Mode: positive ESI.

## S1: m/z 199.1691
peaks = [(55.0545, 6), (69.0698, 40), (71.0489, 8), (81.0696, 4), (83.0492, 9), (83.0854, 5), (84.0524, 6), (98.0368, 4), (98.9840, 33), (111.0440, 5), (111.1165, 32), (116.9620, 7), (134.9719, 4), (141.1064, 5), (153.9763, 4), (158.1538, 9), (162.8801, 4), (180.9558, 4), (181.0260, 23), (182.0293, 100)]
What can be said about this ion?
Best ion formula, uncertain: C12H23O2+. Some main peaks are unassigned, so the spectrum may be mixed. The spectrum may be mixed. Observed at 2.4 min. Energy setting: 40.

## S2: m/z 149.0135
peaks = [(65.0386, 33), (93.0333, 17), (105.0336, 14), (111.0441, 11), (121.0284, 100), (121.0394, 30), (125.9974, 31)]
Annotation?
Unknown. The spectrum may be mixed. Observed at 2.5 min. Energy setting: 40.

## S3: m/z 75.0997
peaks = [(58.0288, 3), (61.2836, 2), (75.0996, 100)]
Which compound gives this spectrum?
Best ion formula, uncertain: C4H12N+. The selected precursor is its M+1 isotope peak. Observed at 2.4 min. Energy setting: 40.

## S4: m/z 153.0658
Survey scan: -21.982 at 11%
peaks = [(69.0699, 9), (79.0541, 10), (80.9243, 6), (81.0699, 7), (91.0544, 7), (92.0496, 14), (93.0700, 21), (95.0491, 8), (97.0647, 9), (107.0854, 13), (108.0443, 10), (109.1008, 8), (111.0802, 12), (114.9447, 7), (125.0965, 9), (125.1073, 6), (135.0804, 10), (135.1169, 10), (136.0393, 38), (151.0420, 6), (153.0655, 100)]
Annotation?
Ion C7H9N2O2+, likely [M+H]+ of C7H8N2O2; structure open. Observed at 2.3 min. Energy setting: 40.

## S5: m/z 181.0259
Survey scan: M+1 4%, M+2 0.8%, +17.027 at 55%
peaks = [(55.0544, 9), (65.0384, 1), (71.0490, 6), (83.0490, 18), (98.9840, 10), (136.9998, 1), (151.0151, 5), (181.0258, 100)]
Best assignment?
Ion C5H10O5P+, likely [M+H]+ of C5H9O5P; structure open. Observed at 2.5 min. Energy setting: 40.
Candidates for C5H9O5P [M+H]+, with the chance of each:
  O=P12OCC(CO)(CO1)CO2: 16%
  O=P1(O)OCC2(COC2)CO1 (in silico): 6%
  none of these: 78%
Peaks:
  55.0544 = C4H7+
  65.0384 = C5H5+
  71.0490 = C4H7O+
  83.0490 = C5H7O+
  98.9840 = H4O4P+
  136.9998 = C3H6O4P+
  151.0151 = C4H8O4P+
  181.0258 = C5H10O5P+ (precursor)

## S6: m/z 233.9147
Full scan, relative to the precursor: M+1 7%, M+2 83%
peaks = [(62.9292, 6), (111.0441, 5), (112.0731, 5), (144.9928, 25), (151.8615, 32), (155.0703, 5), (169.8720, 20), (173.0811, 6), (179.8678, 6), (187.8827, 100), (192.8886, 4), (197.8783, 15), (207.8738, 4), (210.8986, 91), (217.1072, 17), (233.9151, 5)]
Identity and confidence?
Likely inorganic or metal-containing ion. Observed at 2.3 min. Energy setting: 40.

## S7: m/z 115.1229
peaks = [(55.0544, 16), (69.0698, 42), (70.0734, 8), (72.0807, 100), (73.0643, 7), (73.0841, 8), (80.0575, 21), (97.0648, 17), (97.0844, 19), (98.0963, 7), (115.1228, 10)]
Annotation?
Ion C6H15N2+, likely [M+H]+ of C6H14N2; structure open. The spectrum may be mixed. Observed at 2.5 min. Energy setting: 40.
Peaks:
  55.0544 = C4H7+
  69.0698 = C5H9+
  72.0807 = C4H10N+
  98.0963 = C6H12N+
  115.1228 = C6H15N2+ (precursor)

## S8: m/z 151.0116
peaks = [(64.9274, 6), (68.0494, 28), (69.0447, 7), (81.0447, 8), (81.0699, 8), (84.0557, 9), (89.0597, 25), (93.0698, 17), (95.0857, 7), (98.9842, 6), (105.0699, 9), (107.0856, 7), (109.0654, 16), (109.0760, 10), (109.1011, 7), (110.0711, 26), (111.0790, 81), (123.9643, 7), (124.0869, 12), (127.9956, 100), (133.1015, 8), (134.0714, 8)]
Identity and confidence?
No annotation. The spectrum may be mixed. Observed at 2.7 min. Energy setting: 40.

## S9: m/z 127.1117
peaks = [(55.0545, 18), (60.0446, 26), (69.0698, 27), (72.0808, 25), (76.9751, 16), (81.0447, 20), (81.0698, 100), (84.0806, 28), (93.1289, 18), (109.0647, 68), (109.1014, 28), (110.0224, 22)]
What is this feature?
Neutral losses: C2H6O to 81.0698. Fragments with one fitting formula: 109.1014 C8H13+, 84.0806 C5H10N+, 81.0698 C6H9+, 72.0808 C4H10N+, 69.0698 C5H9+, 55.0545 C4H7+. Possible markers: 84.0806 (lysine or pipecolate immonium). The spectrum may be mixed. Observed at 2.7 min. Energy setting: 40.

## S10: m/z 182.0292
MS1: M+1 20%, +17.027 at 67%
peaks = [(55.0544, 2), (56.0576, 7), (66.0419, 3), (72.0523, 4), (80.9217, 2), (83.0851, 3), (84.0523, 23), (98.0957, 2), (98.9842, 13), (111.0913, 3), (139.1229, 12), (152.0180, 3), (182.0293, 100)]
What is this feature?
The ion is C5H10O5P+. The selected precursor is its M+1 isotope peak. Observed at 2.5 min. Energy setting: 40.

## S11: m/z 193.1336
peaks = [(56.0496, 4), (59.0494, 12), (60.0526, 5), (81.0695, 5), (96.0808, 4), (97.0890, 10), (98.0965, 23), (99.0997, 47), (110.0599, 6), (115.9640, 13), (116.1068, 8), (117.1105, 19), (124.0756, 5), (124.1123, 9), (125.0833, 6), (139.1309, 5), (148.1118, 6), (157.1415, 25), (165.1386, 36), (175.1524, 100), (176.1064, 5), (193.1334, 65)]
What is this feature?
Neutral losses: CO to 165.1386. Fragments with one fitting formula: 165.1386 C10H17N2+, 148.1118 C10H14N+, 124.1123 C8H14N+, 110.0599 C6H8NO+, 98.0965 C6H12N+, 59.0494 C3H7O+. The spectrum may be mixed. Observed at 2.7 min. Energy setting: 40.

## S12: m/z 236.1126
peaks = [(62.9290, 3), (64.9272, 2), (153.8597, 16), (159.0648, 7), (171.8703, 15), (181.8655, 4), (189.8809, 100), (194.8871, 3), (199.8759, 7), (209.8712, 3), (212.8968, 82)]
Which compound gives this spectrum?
The ion is C9H18NO6+. Some main peaks are unassigned, so the spectrum may be mixed. The spectrum may be mixed. Observed at 2.3 min. Energy setting: 40.

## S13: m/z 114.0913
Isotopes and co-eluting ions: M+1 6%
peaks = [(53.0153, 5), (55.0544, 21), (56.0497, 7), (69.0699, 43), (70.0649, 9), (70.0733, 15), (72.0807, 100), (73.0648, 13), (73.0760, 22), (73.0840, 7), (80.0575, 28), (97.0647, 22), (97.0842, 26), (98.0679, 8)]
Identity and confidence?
Ion C6H12NO+, likely [M+H]+ of C6H11NO; structure open. Observed at 2.6 min. Energy setting: 40.
Peaks:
  55.0544 = C4H7+
  56.0497 = C3H6N+
  69.0699 = C5H9+
  70.0649 = C4H8N+
  72.0807 = C4H10N+
  73.0648 = C4H9O+
  97.0647 = C6H9O+

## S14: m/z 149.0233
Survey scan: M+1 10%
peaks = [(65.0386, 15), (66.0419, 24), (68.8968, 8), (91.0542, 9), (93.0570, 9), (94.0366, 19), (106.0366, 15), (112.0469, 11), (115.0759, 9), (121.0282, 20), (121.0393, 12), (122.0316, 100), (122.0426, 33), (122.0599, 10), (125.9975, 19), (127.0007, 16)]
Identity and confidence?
Best ion formula, uncertain: C8H5O3+. May be an in-source fragment. Some main peaks are unassigned, so the spectrum may be mixed. Observed at 2.6 min. Energy setting: 40.

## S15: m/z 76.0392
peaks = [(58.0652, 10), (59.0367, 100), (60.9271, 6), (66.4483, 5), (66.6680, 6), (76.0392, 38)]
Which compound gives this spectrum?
Ion C2H6NO2+, likely [M+H]+ of C2H5NO2; structure open. Observed at 2.8 min. Energy setting: 40.
Candidates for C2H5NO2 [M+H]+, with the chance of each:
  Acetohydroxamic acid, CC(=O)NO: 32%
  aci-nitroethane, CC=[N+]([O-])O: 14%
  1-hydroperoxyethenamine, C=C(N)OO: 3%
  none of these: 51%

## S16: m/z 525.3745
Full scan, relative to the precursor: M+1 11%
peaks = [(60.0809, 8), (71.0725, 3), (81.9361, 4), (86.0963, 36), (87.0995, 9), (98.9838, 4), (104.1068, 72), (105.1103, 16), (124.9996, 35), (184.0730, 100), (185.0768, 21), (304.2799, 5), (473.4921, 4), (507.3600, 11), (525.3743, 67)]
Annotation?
The ion is C26H55NO7P+. The selected precursor is its M+1 isotope peak. Observed at 2.8 min. Energy setting: 40.

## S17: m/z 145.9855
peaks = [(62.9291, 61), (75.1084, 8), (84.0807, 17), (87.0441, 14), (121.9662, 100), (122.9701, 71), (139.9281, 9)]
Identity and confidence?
Likely inorganic or metal-containing ion. Observed at 2.5 min. Energy setting: 40.

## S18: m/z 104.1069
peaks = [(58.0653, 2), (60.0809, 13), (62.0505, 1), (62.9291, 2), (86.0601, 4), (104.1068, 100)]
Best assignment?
Best ion formula, uncertain: C5H14NO+. May be an in-source fragment. The spectrum may be mixed. Observed at 2.6 min. Energy setting: 40.
Peaks:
  58.0653 = C3H8N+
  60.0809 = C3H10N+
  104.1068 = C5H14NO+ (precursor)

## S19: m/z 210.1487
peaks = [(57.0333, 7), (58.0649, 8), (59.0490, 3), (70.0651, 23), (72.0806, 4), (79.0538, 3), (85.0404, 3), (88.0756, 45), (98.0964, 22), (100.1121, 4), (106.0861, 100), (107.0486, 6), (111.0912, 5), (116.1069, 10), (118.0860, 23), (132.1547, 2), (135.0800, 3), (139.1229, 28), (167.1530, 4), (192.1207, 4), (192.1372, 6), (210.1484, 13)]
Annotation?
Ion C12H20NO2+, likely [M+H]+ of C12H19NO2; structure open. The spectrum may be mixed. Observed at 2.3 min. Energy setting: 40.
Candidates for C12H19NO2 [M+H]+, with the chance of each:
  1-(1-phenoxypropan-2-ylamino)propan-2-ol, CC(O)CNC(C)COc1ccccc1: 16%
  none of these: 84%
Peaks:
  57.0333 = C3H5O+
  58.0649 = C3H8N+
  70.0651 = C4H8N+
  72.0806 = C4H10N+
  88.0756 = C4H10NO+
  98.0964 = C6H12N+
  100.1121 = C6H14N+
  106.0861 = C4H12NO2+
  107.0486 = C7H7O+
  116.1069 = C6H14NO+
  118.0860 = C5H12NO2+
  192.1372 = C12H18NO+
  210.1484 = C12H20NO2+ (precursor)

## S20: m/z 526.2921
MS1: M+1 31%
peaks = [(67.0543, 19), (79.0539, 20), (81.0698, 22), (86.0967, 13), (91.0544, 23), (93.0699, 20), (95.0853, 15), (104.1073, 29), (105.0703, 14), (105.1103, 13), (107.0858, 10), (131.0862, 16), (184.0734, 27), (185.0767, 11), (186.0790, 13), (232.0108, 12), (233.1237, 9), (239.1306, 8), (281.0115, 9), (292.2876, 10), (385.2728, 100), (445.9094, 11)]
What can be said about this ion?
Best ion formula, uncertain: C27H45NO7P+. Observed at 2.8 min. Energy setting: 40.
Peaks:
  67.0543 = C5H7+
  79.0539 = C6H7+
  81.0698 = C6H9+
  86.0967 = C5H12N+
  91.0544 = C7H7+
  93.0699 = C7H9+
  95.0853 = C7H11+
  104.1073 = C5H14NO+
  105.0703 = C8H9+
  107.0858 = C8H11+
  131.0862 = C10H11+
  184.0734 = C5H15NO4P+
  385.2728 = C25H37O3+

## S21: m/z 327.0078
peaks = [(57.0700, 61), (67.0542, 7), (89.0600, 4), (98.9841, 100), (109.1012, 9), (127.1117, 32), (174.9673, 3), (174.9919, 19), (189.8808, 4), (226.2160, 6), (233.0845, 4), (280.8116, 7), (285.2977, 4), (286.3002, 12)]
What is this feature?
Best ion formula, uncertain: C9H19Cl3O4P+. The spectrum may be mixed. Observed at 2.4 min. Energy setting: 40.
Peaks:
  57.0700 = C4H9+
  67.0542 = C5H7+
  109.1012 = C8H13+
  127.1117 = C8H15O+

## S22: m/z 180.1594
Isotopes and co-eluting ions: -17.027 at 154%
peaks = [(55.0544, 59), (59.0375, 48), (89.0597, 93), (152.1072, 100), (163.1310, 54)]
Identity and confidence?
Best ion formula, uncertain: C8H22NO3+. Observed at 2.5 min. Energy setting: 40.
Candidates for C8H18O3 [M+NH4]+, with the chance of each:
  Diethylene glycol diethyl ether, CCOCCOCCOCC: 10%
  none of these: 90%
Peaks:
  55.0544 = C4H7+
  89.0597 = C4H9O2+

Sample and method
MS platform: Thermo Q Exactive HF-X Orbitrap
Run type: pooled QC
Method: data-dependent MS/MS, positive mode
Sample: material: Brain; chromatography: HILIC; SeQuant ZIC- pHILIC (150 x 2.1mm,5um)
Dataset: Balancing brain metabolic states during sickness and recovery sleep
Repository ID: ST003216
